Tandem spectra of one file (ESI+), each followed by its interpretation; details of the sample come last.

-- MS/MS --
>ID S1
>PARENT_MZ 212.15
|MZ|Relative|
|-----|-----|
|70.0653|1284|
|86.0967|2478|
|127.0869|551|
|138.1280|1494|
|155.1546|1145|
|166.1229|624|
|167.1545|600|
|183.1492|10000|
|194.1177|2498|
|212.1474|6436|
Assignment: Fragments with one fitting formula: 127.0869 C6H11N2O+. No confident formula. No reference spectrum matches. tR 372 s.

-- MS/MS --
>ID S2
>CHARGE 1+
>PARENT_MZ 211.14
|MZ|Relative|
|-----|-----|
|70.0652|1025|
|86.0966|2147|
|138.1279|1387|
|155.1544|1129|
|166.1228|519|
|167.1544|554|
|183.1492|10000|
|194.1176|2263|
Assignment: Fragments with one fitting formula: 155.1544 C9H19N2+, 138.1279 C9H16N+, 86.0966 C5H12N+, 70.0652 C4H8N+. Possible markers: 86.0966 (leucine or isoleucine immonium). No confident formula. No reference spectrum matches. tR 393 s.

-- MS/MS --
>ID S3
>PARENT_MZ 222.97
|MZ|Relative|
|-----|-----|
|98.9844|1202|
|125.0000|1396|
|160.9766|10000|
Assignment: Likely calcium adduct ion: CaC8H6NO2Cl+. tR 432 s.

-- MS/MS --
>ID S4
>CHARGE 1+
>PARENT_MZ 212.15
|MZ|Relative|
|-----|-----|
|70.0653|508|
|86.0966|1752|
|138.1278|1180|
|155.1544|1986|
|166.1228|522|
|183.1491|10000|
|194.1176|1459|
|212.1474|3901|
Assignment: No confident formula. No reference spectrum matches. tR 357 s.

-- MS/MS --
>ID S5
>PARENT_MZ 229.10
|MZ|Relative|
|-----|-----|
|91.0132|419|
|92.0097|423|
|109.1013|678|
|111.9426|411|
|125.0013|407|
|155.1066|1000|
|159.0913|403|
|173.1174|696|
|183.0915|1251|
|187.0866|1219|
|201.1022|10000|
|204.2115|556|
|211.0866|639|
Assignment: Fragments with one fitting formula: 155.1066 C9H15O2+, 109.1013 C8H13+. No confident formula. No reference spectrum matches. tR 427 s.

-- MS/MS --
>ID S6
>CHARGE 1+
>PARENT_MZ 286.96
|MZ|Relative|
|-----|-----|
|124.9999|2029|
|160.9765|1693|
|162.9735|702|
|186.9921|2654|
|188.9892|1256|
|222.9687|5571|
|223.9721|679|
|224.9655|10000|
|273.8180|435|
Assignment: Likely inorganic or metal-containing ion. tR 410 s.

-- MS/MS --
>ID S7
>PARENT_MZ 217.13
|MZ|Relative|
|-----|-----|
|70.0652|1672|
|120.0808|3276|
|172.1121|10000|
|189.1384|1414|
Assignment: Fragments with one fitting formula: 120.0808 C8H10N+, 70.0652 C4H8N+. Possible markers: 120.0808 (phenylalanine immonium), 70.0652 (proline immonium). No confident formula. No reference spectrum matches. tR 429 s.

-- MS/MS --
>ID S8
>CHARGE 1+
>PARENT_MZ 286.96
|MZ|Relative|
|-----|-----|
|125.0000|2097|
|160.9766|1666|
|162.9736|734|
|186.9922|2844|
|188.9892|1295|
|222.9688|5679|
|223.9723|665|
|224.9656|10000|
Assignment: Likely inorganic or metal-containing ion. tR 367 s.

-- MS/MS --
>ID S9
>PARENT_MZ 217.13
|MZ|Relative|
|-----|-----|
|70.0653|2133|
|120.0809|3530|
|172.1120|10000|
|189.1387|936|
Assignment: Fragments with one fitting formula: 120.0809 C8H10N+, 70.0653 C4H8N+. Possible markers: 120.0809 (phenylalanine immonium), 70.0653 (proline immonium). No confident formula. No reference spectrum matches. tR 444 s.

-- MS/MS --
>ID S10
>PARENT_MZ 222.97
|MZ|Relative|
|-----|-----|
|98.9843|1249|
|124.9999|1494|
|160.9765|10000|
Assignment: Likely calcium adduct ion: CaC8H6NO2Cl+. tR 384 s.

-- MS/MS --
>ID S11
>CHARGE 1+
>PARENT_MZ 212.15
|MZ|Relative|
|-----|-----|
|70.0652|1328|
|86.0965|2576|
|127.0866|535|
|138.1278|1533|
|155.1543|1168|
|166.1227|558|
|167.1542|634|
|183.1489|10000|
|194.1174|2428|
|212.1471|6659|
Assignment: Fragments with one fitting formula: 167.1542 C10H19N2+, 166.1227 C10H16NO+, 155.1543 C9H19N2+, 127.0866 C6H11N2O+. No confident formula. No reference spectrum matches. tR 374 s.

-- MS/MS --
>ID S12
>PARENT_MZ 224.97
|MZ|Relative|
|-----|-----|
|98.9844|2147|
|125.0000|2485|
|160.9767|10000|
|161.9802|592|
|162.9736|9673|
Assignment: Likely inorganic or metal-containing ion. tR 416 s.

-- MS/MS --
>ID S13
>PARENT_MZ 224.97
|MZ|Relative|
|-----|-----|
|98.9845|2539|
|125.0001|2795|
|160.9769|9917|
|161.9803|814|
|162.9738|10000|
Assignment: Likely inorganic or metal-containing ion. tR 368 s.

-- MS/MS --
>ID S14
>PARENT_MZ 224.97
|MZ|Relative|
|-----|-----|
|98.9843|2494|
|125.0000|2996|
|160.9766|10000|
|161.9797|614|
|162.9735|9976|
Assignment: Likely inorganic or metal-containing ion. tR 404 s.

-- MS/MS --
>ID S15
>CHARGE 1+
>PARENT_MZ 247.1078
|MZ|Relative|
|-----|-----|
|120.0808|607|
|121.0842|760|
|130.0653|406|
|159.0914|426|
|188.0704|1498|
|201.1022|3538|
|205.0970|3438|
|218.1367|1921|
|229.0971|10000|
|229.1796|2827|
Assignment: Fragments with one fitting formula: 120.0808 C8H10N+. No confident formula. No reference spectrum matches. tR 425 s.

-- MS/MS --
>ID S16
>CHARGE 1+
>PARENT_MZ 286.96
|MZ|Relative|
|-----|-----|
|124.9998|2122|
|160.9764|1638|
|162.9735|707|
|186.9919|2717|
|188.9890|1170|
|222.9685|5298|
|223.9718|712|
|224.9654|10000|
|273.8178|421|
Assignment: Likely inorganic or metal-containing ion. tR 403 s.

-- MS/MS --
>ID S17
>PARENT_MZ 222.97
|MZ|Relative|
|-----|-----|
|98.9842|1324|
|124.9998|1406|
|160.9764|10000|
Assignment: Likely calcium adduct ion: CaC8H6NO2Cl+. tR 391 s.

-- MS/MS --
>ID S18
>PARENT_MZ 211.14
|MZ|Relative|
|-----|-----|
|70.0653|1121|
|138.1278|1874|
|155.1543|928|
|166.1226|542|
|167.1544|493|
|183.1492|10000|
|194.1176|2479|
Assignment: Fragments with one fitting formula: 155.1543 C9H19N2+, 138.1278 C9H16N+, 70.0653 C4H8N+. No confident formula. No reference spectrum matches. tR 377 s.

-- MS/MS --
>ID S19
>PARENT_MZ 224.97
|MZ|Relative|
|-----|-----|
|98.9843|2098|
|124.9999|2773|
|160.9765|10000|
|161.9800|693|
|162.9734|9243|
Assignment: Likely inorganic or metal-containing ion. tR 451 s.

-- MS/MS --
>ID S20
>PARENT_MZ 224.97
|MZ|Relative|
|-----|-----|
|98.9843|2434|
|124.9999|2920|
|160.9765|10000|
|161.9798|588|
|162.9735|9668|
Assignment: Likely inorganic or metal-containing ion. tR 361 s.

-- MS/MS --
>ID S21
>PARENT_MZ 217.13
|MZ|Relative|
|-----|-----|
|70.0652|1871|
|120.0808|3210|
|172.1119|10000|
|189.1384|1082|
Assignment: Fragments with one fitting formula: 120.0808 C8H10N+, 70.0652 C4H8N+. Possible markers: 120.0808 (phenylalanine immonium), 70.0652 (proline immonium). No confident formula. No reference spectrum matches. tR 439 s.

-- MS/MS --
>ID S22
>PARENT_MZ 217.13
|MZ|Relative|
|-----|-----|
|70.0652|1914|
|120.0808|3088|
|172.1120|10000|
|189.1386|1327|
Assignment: Fragments with one fitting formula: 120.0808 C8H10N+, 70.0652 C4H8N+. Possible markers: 120.0808 (phenylalanine immonium), 70.0652 (proline immonium). No confident formula. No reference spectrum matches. tR 434 s.

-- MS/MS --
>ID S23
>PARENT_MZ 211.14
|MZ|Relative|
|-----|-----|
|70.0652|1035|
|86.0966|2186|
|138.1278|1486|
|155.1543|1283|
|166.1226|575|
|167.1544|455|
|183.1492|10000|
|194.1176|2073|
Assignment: Fragments with one fitting formula: 155.1543 C9H19N2+, 138.1278 C9H16N+, 86.0966 C5H12N+, 70.0652 C4H8N+. Possible markers: 86.0966 (leucine or isoleucine immonium). No confident formula. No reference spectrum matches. tR 398 s.

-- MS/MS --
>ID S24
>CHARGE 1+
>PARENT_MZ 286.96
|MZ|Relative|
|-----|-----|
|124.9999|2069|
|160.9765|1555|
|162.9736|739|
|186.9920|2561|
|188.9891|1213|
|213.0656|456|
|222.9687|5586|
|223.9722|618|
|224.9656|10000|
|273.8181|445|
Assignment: Likely inorganic or metal-containing ion. tR 450 s.

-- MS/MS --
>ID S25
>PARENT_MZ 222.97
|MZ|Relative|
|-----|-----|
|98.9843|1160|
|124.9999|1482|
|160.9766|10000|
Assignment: Likely calcium adduct ion: CaC8H6NO2Cl+. tR 424 s.

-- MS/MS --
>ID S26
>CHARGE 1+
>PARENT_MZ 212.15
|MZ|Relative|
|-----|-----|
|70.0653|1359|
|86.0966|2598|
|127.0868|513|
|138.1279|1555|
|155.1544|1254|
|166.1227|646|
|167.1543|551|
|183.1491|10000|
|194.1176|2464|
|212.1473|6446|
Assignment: Fragments with one fitting formula: 127.0868 C6H11N2O+. No confident formula. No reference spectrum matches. tR 379 s.

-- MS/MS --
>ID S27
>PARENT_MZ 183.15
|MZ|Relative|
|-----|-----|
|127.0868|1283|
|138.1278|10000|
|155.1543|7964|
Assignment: Fragments with one fitting formula: 155.1543 C9H19N2+, 138.1278 C9H16N+, 127.0868 C6H11N2O+. No confident formula. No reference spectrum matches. tR 389 s.

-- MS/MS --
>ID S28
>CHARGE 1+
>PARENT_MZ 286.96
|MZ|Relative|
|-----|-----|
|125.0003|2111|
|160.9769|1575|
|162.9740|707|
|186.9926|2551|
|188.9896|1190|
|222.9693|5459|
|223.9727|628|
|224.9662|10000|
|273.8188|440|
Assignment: Likely inorganic or metal-containing ion. tR 370 s.

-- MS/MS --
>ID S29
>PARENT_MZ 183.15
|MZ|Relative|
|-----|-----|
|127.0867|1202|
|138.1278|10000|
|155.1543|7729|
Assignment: Fragments with one fitting formula: 155.1543 C9H19N2+, 138.1278 C9H16N+, 127.0867 C6H11N2O+. No confident formula. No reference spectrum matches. tR 394 s.

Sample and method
Source given for the study: Bacteria
Mass spectrometer: LTQ Orbitrap
Method: LTQ Orbitrap positive mode
Strain: isolate KP019
Material: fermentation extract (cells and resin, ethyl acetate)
Medium: ISP-2 broth with sea salt
Study: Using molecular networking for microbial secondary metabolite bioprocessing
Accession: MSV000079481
